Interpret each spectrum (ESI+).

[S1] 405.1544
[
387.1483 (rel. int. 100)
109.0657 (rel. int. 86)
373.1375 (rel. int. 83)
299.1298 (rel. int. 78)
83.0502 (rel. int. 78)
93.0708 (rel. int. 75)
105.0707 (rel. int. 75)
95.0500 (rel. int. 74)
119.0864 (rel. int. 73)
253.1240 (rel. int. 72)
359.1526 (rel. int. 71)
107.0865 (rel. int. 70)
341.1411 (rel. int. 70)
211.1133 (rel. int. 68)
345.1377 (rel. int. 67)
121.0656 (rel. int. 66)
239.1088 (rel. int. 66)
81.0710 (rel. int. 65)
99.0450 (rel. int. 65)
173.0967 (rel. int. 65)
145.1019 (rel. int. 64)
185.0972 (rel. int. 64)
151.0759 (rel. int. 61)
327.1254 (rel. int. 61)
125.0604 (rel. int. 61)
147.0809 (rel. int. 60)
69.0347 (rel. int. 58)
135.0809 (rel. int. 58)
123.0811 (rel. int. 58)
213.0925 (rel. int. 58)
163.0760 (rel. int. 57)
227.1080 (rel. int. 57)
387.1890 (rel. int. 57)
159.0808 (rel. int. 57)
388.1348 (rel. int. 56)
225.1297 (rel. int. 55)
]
Precursor loses CH2O2 + H2O to 341.1411. Assigned ions: 299.1298 C18H19O4+, 109.0657 C7H9O+, 93.0708 C7H9+, 83.0502 C5H7O+. Ion C21H25O8+, likely [M+H]+ of C21H24O8; structure open. It comes off at 5.5 min.

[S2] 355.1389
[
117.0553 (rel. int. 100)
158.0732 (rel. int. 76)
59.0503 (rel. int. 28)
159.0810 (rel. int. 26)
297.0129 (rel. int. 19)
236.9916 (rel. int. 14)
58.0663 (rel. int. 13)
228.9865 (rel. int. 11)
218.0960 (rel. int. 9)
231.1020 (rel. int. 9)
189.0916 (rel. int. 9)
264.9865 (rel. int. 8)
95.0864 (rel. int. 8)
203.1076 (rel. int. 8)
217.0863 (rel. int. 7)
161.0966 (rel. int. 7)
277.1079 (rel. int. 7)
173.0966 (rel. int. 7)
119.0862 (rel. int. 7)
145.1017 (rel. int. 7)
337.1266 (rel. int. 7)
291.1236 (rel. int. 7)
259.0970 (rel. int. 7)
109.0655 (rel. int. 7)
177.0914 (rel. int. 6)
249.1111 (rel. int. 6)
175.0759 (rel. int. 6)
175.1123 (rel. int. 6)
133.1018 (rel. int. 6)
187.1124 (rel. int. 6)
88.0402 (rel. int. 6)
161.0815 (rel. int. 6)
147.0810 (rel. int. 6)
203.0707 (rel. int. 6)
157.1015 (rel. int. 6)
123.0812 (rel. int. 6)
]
Best ion formula, uncertain: C17H23O8+. Another ion of the same compound would help confirm this. It comes off at 5.5 min.

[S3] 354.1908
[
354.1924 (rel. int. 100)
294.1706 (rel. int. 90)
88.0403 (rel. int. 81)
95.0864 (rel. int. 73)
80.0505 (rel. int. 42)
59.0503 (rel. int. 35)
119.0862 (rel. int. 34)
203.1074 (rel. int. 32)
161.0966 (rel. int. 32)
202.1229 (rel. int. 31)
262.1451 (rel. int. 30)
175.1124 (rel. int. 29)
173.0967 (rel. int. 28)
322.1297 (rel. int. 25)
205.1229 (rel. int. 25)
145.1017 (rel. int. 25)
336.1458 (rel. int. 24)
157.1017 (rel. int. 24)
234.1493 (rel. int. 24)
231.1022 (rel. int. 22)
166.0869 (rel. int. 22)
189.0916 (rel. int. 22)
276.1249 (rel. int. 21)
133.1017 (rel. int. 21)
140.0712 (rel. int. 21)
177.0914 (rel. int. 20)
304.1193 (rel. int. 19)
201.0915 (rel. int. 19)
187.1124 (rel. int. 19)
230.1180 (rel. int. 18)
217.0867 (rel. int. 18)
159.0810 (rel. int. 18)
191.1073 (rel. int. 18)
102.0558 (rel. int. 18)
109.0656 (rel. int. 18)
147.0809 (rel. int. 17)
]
Precursor loses C2H4O2 to 294.1706. Ion C18H28NO6+, likely [M+H]+ of C18H27NO6; structure open. It comes off at 5.6 min.

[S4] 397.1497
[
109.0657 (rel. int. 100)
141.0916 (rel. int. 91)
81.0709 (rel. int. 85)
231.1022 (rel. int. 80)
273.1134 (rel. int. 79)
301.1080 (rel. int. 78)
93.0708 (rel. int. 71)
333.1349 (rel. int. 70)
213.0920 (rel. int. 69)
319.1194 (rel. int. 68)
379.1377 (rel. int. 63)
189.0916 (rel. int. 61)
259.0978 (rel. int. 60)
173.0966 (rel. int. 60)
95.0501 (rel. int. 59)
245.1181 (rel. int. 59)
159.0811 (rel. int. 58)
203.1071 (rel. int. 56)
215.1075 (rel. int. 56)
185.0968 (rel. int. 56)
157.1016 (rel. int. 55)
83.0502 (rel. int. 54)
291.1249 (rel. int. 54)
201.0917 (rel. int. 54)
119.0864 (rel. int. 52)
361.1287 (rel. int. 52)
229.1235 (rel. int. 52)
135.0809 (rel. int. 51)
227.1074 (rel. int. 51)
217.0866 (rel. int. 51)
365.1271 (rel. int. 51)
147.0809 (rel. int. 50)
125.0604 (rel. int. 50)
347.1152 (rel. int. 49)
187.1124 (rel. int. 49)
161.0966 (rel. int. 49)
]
Precursor loses CH4O to 365.1271, CH2O2 + H2O to 333.1349. Ion C19H25O9+, likely [M+H]+ of C19H24O9; structure open. It comes off at 5.6 min.

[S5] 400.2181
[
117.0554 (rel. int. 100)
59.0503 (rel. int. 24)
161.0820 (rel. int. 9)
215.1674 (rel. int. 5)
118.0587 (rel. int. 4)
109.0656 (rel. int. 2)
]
[M+NH4]+ of C16H30O10; best candidate, uncertain: COC(=O)COCCOCCOCCOCCOCCOCC(=O)OC. It comes off at 5.6 min.
Chance of each structure for C16H30O10 [M+NH4]+: 58% COC(=O)COCCOCCOCCOCCOCCOCC(=O)OC; 42% not listed

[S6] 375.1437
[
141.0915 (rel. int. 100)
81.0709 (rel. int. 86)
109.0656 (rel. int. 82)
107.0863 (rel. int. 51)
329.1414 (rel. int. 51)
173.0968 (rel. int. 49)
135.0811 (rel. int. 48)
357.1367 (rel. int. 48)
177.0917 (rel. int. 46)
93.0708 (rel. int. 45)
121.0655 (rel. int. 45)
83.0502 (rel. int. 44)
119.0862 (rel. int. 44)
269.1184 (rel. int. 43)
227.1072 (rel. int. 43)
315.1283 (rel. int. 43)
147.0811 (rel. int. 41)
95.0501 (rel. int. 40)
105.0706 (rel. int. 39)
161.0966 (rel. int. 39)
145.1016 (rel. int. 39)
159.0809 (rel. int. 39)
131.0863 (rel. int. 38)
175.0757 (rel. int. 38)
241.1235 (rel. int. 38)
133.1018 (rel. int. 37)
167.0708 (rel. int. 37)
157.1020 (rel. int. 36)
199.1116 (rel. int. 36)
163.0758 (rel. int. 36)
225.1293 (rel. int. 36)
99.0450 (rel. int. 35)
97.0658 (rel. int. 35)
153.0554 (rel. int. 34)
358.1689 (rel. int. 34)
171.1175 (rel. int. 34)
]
Precursor loses H2O to 357.1367, CH2O2 to 329.1414. Ion C20H23O7+, likely [M+H]+ of C20H22O7; structure open. It comes off at 5.6 min.

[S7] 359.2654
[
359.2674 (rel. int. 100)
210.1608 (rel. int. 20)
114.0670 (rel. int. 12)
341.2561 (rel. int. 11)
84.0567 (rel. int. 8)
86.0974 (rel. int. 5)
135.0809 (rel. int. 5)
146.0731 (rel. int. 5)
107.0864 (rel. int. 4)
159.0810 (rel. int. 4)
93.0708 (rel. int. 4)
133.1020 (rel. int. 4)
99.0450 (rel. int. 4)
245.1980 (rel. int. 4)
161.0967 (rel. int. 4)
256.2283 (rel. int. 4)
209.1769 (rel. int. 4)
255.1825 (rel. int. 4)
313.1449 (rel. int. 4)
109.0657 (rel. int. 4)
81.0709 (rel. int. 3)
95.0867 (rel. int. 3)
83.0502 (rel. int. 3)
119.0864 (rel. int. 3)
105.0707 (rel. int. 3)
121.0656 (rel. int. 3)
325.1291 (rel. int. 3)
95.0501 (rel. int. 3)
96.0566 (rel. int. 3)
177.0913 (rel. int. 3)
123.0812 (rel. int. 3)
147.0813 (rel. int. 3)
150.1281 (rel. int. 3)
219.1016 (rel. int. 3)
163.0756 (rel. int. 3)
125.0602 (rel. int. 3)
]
Precursor loses H2O to 341.2561. Main product ions: 210.1608 C11H20N3O+, 114.0670 C4H8N3O+. Best ion formula, uncertain: C17H35N4O4+. It comes off at 5.7 min.

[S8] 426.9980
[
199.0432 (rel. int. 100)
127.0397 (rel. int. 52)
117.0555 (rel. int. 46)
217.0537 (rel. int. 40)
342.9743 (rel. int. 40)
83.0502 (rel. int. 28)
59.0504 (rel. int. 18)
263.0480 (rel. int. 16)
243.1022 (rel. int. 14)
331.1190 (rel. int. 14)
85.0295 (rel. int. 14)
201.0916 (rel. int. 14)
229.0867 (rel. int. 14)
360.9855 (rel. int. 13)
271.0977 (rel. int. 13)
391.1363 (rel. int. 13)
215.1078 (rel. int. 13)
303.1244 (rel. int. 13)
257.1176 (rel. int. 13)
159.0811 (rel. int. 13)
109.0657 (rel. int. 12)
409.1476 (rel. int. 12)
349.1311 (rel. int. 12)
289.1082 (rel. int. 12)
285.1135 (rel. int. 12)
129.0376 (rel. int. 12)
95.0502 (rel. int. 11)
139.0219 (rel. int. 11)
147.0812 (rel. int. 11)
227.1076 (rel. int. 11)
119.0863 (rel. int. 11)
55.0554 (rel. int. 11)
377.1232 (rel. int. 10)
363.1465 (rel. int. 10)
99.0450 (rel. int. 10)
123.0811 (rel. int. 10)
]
Fragments with one fitting formula: 159.0811 C11H11O+, 127.0397 C6H7O3+, 117.0555 C5H9O3+, 109.0657 C7H9O+, 85.0295 C4H5O2+. No formula scored well. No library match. It comes off at 5.7 min.

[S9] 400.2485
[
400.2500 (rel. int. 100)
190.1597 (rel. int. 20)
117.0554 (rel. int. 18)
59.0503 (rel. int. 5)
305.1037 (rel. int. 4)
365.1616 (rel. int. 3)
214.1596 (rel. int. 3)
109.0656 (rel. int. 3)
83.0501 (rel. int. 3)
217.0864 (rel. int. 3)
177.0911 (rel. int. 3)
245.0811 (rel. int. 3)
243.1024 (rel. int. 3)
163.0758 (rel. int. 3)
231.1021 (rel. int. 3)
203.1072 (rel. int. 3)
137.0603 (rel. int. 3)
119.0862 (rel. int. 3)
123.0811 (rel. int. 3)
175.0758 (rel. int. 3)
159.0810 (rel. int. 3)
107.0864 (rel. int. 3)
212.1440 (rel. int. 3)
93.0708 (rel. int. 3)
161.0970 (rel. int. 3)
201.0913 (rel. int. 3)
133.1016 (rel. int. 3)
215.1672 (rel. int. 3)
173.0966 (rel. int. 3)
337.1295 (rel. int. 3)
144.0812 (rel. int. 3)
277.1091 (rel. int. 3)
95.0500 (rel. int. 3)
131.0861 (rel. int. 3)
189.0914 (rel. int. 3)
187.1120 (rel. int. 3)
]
Main product ions: 214.1596 C15H20N+, 190.1597 C13H20N+, 117.0554 C5H9O3+, 59.0503 C3H7O+. Best ion formula, uncertain: C24H34NO4+. It comes off at 5.7 min.

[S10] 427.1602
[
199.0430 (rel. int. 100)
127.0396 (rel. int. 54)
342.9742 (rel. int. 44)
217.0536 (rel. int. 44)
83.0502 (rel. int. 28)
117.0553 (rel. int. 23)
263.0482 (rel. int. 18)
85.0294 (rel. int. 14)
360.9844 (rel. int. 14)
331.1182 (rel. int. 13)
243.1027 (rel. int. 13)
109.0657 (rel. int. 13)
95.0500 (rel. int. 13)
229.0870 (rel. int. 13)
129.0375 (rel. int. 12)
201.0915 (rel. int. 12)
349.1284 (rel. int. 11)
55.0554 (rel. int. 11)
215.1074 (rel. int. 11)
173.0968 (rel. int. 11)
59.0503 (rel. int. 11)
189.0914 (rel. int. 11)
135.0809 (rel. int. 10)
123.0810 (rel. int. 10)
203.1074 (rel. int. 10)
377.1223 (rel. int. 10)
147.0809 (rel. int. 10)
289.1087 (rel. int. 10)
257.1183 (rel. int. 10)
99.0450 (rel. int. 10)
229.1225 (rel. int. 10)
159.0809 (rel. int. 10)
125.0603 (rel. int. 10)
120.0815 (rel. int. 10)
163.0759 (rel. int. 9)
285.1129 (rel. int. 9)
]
Ion C20H27O10+, likely [M+H]+ of C20H26O10; structure open. It comes off at 5.8 min.

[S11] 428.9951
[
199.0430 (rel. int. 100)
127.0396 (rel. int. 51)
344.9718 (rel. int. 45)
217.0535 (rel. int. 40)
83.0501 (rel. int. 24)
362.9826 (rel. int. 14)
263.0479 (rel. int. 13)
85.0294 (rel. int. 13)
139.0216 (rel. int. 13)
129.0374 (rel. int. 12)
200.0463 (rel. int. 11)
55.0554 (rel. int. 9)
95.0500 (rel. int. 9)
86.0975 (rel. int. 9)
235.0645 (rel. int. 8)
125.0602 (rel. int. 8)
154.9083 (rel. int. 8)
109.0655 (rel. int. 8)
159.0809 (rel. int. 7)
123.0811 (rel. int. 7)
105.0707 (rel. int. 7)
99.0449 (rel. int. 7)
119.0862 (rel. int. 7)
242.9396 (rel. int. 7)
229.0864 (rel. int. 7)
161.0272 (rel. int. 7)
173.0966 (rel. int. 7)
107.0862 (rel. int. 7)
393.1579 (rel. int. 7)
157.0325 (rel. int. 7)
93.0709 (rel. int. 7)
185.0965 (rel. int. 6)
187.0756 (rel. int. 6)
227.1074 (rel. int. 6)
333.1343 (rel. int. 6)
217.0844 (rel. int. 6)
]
Fragments with one fitting formula: 127.0396 C6H7O3+, 95.0500 C6H7O+, 86.0975 C5H12N+, 85.0294 C4H5O2+, 83.0501 C5H7O+. No formula scored well. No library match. It comes off at 5.8 min.

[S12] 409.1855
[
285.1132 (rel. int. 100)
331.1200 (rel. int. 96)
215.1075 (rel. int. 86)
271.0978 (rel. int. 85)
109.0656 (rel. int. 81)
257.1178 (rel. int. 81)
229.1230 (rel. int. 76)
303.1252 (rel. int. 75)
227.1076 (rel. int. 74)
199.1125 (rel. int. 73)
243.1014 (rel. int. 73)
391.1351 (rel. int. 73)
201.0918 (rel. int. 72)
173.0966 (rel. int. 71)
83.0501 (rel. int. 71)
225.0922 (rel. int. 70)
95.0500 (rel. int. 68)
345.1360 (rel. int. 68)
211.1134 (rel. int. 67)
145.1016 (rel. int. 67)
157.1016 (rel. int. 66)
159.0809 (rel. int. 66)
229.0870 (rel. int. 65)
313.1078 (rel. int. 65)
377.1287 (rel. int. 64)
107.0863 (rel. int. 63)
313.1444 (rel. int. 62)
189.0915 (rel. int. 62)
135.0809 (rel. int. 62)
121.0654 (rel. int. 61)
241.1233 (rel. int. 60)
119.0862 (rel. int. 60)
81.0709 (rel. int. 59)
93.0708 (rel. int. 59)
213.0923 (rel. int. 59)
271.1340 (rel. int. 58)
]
Precursor loses C6H12O6 to 229.1230. Ion C21H29O8+, likely [M+H]+ of C21H28O8; structure open. It comes off at 5.8 min.

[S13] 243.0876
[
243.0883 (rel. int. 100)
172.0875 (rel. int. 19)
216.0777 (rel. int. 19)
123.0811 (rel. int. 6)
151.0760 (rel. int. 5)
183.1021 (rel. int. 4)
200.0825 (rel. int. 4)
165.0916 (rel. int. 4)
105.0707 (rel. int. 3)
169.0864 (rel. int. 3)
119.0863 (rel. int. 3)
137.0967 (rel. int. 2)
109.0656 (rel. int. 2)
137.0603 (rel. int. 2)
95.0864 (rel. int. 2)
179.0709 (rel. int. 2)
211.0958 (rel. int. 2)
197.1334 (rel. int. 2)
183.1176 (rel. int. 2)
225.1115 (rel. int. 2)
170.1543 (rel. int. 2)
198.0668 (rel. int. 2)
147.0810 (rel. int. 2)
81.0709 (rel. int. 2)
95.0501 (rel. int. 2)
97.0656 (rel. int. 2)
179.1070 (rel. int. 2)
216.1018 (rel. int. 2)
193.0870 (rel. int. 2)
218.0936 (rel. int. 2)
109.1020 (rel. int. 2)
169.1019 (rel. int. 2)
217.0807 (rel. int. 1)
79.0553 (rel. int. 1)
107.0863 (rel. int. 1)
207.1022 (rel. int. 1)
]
Precursor loses HCN to 216.0777, HNCO to 200.0825, CH3NO to 198.0668. Main product ions: 216.0777 C11H10N3O2+, 172.0875 C10H10N3+. Likely lumichrome, Cc1cc2nc3[nH]c(=O)[nH]c(=O)c3nc2cc1C or a close isomer (C12H10N4O2, [M+H]+). Likely class: Pteridines and derivatives. It comes off at 5.8 min.
Chance of each structure for C12H10N4O2 [M+H]+: 35% lumichrome, Cc1cc2nc3[nH]c(=O)[nH]c(=O)c3nc2cc1C; 7% 8,9-dimethyl-1H-pyrimido[5,4-c]cinnoline-2,4-dione, Cc1cc2nnc3c(=O)[nH]c(=O)[nH]c3c2cc1C; 58% not listed

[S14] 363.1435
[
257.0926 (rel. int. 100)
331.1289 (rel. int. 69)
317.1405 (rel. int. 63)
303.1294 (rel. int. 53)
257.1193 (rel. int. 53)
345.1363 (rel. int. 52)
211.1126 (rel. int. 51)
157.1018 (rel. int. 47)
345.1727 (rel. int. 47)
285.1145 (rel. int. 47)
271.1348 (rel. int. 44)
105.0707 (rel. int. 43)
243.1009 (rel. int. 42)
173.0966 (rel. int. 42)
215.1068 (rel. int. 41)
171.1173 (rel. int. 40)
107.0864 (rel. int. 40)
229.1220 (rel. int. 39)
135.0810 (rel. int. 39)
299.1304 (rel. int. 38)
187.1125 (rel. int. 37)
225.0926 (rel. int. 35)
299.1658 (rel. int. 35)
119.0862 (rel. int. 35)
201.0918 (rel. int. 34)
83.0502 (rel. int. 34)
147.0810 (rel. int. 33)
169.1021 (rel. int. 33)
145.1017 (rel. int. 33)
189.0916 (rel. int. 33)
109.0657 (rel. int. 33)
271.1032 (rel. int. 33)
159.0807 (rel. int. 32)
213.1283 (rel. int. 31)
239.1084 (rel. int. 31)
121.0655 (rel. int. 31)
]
Precursor loses H2O to 345.1363, CH2O2 to 317.1405, CH2O2 + H2O to 299.1304, C6H8O6 to 187.1125. Fragments: 345.1363 C19H21O6+, 317.1405 C18H21O5+, 257.1193 C16H17O3+, 211.1126 C15H15O+. Ion C19H23O7+, likely [M+H]+ of C19H22O7; structure open. It comes off at 5.8 min.
Chance of each structure for C19H22O7 [M+H]+: 14% Nagilactone C, CC(C)c1oc(=O)cc2c1C(O)C1OC(=O)C3(C)C(O)C4OC4C2(C)C13; 4% CC1C(=O)OC2CC34C5OC(=O)C3(OC3OC(=O)C(C)C34C(C)C5C)C21; 82% not listed

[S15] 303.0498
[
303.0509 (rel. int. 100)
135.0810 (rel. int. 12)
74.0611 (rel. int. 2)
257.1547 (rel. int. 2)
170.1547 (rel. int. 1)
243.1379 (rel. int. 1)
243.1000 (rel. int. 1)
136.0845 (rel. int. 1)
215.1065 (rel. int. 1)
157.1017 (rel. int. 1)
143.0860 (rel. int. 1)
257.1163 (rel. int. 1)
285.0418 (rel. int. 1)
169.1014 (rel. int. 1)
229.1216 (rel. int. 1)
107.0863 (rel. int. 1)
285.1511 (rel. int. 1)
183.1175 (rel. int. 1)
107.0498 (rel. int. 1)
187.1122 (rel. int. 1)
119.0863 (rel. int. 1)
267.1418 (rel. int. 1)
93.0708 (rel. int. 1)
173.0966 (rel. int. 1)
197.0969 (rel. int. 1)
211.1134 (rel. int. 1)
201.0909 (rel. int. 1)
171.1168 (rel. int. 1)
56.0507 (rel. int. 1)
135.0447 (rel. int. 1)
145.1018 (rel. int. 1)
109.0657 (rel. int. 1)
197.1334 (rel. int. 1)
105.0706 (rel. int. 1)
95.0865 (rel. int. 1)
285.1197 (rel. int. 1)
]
Precursor loses H2O to 285.0418. Fragments with one fitting formula: 119.0863 C9H11+, 109.0657 C7H9O+, 107.0498 C7H7O+, 105.0706 C8H9+, 93.0708 C7H9+. No formula scored well. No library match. It comes off at 5.8 min.

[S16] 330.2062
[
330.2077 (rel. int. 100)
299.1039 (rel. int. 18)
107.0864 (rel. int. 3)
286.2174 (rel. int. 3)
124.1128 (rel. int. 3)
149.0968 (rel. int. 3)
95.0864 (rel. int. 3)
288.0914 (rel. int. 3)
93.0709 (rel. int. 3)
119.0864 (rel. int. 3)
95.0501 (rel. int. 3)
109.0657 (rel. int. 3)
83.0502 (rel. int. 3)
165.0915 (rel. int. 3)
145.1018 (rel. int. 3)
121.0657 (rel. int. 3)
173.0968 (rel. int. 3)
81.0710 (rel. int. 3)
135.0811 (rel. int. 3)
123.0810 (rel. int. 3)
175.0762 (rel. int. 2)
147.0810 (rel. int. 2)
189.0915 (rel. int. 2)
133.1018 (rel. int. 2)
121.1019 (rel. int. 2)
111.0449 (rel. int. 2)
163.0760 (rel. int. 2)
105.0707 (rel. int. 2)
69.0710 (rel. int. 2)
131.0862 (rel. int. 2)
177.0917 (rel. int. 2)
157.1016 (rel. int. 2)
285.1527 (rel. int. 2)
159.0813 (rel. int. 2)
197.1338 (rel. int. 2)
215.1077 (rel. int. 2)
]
Precursor loses CO2 to 286.2174. Best ion formula, uncertain: C20H28NO3+. It comes off at 5.8 min.

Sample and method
Listed for the study as a whole: Synechococcus, environmental samples
Instrument: Q Exactive
Method: Pos mode, MS2
Title: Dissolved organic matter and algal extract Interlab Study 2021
Keywords: Marine water, Phytoplankton
